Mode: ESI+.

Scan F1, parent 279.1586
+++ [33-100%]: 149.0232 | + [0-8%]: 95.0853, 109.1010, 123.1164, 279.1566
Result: [M+H]+ of C16H22O4; a weak lead is Dibutyl phthalate, CCCCOC(=O)c1ccccc1C(=O)OCCCC or something close to it. Retention time: 516 s.
Peak assignments: 95.0853 C7H11+ | 149.0232 C8H5O3+ | 279.1566 C16H23O4+ precursor
Possible structures for C16H22O4 [M+H]+ (probability): Dibutyl phthalate, CCCCOC(=O)c1ccccc1C(=O)OCCCC, p=0.52 | Diisobutyl phthalate, CC(C)COC(=O)c1ccccc1C(=O)OCC(C)C, p=0.07 | MEHP, CCCCC(CC)COC(=O)c1ccccc1C(=O)O, p=0.05 | not listed, p=0.36

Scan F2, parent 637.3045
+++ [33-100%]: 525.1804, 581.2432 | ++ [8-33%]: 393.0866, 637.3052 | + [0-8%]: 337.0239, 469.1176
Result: Tentative formulas, best first: C29H49O15+ (96% of fragment height). If right, neutral C29H48O15, [M+H]+. Under C29H49O15+: main product ions: 581.2432 C25H41O15+, 525.1804 C21H33O15+, 469.1176 C17H25O15+, 393.0866 C11H21O15+, 337.0239 C7H13O15+. Precursor loses C4H8 to 581.2432. Retention time: 517 s.

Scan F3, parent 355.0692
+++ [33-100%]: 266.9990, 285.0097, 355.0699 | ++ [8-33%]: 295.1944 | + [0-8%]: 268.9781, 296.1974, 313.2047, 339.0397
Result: Reads as siloxane background ion. Retention time: 519 s.

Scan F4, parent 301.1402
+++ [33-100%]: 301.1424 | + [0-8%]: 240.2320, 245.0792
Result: Tentative composition C16H22NaO4+. A better scan would help confirm this. Retention time: 520 s.

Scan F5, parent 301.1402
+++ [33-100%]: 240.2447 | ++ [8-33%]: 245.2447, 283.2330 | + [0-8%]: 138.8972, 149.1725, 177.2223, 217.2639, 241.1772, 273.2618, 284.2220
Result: Tentative composition C16H22NaO4+. A better scan would help confirm this. Retention time: 520 s.

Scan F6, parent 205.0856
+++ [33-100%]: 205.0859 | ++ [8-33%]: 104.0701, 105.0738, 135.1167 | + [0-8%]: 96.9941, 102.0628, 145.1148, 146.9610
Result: Tentative composition C12H13O3+. A better scan would help confirm this. Retention time: 521 s.

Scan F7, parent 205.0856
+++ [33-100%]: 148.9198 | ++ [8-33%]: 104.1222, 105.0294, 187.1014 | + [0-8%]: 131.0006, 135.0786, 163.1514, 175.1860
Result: Tentative composition C12H13O3+. A better scan would help confirm this. Much of the strong signal is not assigned to this ion. Retention time: 522 s.

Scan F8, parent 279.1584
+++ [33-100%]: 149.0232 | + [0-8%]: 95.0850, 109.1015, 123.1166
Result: [M+H]+ of C16H22O4; a weak lead is Dibutyl phthalate, CCCCOC(=O)c1ccccc1C(=O)OCCCC or something close to it. Retention time: 527 s.
Peak assignments: 149.0232 C8H5O3+
Possible structures for C16H22O4 [M+H]+ (probability): Dibutyl phthalate, CCCCOC(=O)c1ccccc1C(=O)OCCCC, p=0.52 | Diisobutyl phthalate, CC(C)COC(=O)c1ccccc1C(=O)OCC(C)C, p=0.07 | MEHP, CCCCC(CC)COC(=O)c1ccccc1C(=O)O, p=0.05 | not listed, p=0.36

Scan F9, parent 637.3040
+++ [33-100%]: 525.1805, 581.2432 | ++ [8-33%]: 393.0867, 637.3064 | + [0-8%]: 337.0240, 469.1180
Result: Tentative formulas, best first: C29H49O15+ (96% of fragment height). If right, neutral C29H48O15, [M+H]+. Under C29H49O15+: peaks explained: 581.2432 C25H41O15+, 525.1805 C21H33O15+, 393.0867 C11H21O15+, 337.0240 C7H13O15+. Precursor loses C4H8 to 581.2432. Retention time: 529 s.

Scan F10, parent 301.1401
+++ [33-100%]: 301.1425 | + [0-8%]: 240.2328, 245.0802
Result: Composition C16H22NaO4+; not identified further. A better scan would help confirm this. Retention time: 534 s.

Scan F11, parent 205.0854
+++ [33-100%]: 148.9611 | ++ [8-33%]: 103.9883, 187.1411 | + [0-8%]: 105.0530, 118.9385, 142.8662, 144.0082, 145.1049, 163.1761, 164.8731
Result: Tentative composition C12H13O3+. A better scan would help confirm this. Much of the strong signal is not assigned to this ion. Retention time: 537 s.

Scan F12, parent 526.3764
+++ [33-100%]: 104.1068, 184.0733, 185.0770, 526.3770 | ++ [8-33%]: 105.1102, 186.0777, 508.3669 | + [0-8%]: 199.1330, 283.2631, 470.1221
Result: Composition C26H55NO7P+; not identified further. Likely class: Glycerophospholipids. The selected precursor is its M+2 isotope peak. Retention time: 542 s.

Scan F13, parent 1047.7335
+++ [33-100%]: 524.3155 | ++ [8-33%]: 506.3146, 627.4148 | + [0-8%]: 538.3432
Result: Composition C52H109N2O14P2+; not identified further. A better scan would help confirm this. Much of the strong signal is not assigned to this ion. Retention time: 546 s.

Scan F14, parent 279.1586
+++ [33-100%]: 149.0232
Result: [M+H]+ of C16H22O4; a weak lead is Dibutyl phthalate, CCCCOC(=O)c1ccccc1C(=O)OCCCC or something close to it. Likely class: Benzene and substituted derivatives. Retention time: 548 s.
Peak assignments: 149.0232 C8H5O3+
Possible structures for C16H22O4 [M+H]+ (probability): Dibutyl phthalate, CCCCOC(=O)c1ccccc1C(=O)OCCCC, p=0.52 | Diisobutyl phthalate, CC(C)COC(=O)c1ccccc1C(=O)OCC(C)C, p=0.07 | MEHP, CCCCC(CC)COC(=O)c1ccccc1C(=O)O, p=0.05 | not listed, p=0.36

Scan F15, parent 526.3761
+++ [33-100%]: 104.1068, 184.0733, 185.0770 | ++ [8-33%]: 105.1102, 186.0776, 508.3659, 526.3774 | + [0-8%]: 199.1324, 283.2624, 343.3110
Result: Composition C26H55NO7P+; not identified further. Likely class: Glycerophospholipids. The selected precursor is its M+2 isotope peak. Retention time: 552 s.

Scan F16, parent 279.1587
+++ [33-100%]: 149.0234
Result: [M+H]+ of C16H22O4; a weak lead is Dibutyl phthalate, CCCCOC(=O)c1ccccc1C(=O)OCCCC or something close to it. Retention time: 557 s.
Peak assignments: 149.0234 C8H5O3+
Possible structures for C16H22O4 [M+H]+ (probability): Dibutyl phthalate, CCCCOC(=O)c1ccccc1C(=O)OCCCC, p=0.52 | Diisobutyl phthalate, CC(C)COC(=O)c1ccccc1C(=O)OCC(C)C, p=0.07 | MEHP, CCCCC(CC)COC(=O)c1ccccc1C(=O)O, p=0.05 | not listed, p=0.36

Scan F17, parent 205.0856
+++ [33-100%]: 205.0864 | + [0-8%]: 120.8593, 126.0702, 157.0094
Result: Tentative composition C12H13O3+. Retention time: 565 s.

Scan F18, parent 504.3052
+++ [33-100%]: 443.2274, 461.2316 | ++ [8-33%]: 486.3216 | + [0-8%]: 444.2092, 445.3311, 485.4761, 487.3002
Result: Composition C23H48NNaO7P+; not identified further. A better scan would help confirm this. Much of the strong signal is not assigned to this ion. Retention time: 568 s.

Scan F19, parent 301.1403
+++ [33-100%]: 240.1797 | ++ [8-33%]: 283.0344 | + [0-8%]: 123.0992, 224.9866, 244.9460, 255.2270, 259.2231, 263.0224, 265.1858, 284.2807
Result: Composition C16H22NaO4+; not identified further. This ion alone may not settle the call. Retention time: 572 s.

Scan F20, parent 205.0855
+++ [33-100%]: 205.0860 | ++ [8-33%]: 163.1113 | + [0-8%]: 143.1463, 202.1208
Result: Tentative composition C12H13O3+. Retention time: 575 s.

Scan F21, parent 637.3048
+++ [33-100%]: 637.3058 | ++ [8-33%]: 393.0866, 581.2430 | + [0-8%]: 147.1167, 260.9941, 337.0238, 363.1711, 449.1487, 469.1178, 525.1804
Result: [M+H]+ of C33H50O8P2; best candidate, uncertain: CC(C)(C)c1ccc(OP2(=O)OCC3(CO2)COP(=O)(Oc2ccc(C(C)(C)C)cc2C(C)(C)C)OC3)c(C(C)(C)C)c1. A better scan would help confirm this. Retention time: 584 s.
Peak assignments: 147.1167 C11H15+ | 337.0238 C11H15O8P2+ | 363.1711 C20H28O4P+ | 393.0866 C15H23O8P2+ | 449.1487 C19H31O8P2+ | 469.1178 C21H27O8P2+ | 525.1804 C25H35O8P2+ | 581.2430 C29H43O8P2+ | 637.3058 C33H51O8P2+ precursor
Possible structures for C33H50O8P2 [M+H]+ (probability): CC(C)(C)c1ccc(OP2(=O)OCC3(CO2)COP(=O)(Oc2ccc(C(C)(C)C)cc2C(C)(C)C)OC3)c(C(C)(C)C)c1, p=0.58 | not listed, p=0.42

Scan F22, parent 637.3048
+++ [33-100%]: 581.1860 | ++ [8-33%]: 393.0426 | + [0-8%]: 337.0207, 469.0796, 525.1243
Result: Tentative composition C33H51O8P2+. A better scan would help confirm this. Much of the strong signal is not assigned to this ion. Retention time: 584 s.

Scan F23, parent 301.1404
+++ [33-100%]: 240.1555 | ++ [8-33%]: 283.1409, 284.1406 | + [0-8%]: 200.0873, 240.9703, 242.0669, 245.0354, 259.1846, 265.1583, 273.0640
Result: Composition C16H22NaO4+; not identified further. This ion alone may not settle the call. Retention time: 585 s.

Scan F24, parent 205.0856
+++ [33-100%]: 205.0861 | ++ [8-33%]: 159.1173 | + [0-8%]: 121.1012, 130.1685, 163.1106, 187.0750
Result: Tentative composition C12H13O3+. Retention time: 588 s.

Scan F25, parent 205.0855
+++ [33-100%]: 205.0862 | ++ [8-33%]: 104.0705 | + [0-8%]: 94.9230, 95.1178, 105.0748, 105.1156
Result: Tentative composition C12H13O3+. A better scan would help confirm this. Retention time: 595 s.

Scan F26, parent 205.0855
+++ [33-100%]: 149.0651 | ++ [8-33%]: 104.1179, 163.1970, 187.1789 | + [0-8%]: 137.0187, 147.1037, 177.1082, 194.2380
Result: Tentative composition C12H13O3+. A better scan would help confirm this. Much of the strong signal is not assigned to this ion. Retention time: 595 s.

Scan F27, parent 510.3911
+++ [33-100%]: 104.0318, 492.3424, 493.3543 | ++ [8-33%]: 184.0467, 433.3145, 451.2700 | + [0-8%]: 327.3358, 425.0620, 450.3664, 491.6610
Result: Tentative composition C26H57NO6P+. A better scan would help confirm this. Much of the strong signal is not assigned to this ion. Retention time: 600 s.

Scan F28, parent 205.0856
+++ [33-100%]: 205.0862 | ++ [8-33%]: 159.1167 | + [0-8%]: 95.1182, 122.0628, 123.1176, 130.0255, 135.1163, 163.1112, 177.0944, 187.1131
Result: Tentative composition C12H13O3+. A better scan would help confirm this. Retention time: 605 s.

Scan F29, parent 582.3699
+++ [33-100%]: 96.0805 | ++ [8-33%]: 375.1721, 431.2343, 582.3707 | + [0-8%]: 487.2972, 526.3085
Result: Tentative formulas, best first: C35H53NO4P+ (100% of fragment height). Fragments with one fitting formula: 96.0805 C6H10N+. Retention time: 610 s.

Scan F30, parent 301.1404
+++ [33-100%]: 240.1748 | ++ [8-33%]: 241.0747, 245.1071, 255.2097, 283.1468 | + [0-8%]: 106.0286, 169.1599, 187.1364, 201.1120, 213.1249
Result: Tentative composition C16H22NaO4+. A better scan would help confirm this. Retention time: 611 s.

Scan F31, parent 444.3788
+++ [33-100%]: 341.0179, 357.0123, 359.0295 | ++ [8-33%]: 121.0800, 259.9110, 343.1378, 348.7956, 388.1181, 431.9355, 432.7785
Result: Reads as siloxane background ion. A better scan would help confirm this. Retention time: 614 s.

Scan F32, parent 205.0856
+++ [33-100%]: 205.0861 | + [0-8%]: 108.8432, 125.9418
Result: Tentative composition C12H13O3+. A better scan would help confirm this. Retention time: 615 s.

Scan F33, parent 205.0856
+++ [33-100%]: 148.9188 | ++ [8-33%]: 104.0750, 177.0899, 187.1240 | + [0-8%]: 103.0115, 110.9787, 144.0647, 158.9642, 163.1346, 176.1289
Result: Tentative composition C12H13O3+. A better scan would help confirm this. Much of the strong signal is not assigned to this ion. Retention time: 616 s.

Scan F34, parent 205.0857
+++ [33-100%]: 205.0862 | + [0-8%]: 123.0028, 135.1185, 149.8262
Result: Tentative composition C12H13O3+. A better scan would help confirm this. Retention time: 624 s.

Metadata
Organism: Homo sapiens
Acquired on: LTQ Velos ETD
Run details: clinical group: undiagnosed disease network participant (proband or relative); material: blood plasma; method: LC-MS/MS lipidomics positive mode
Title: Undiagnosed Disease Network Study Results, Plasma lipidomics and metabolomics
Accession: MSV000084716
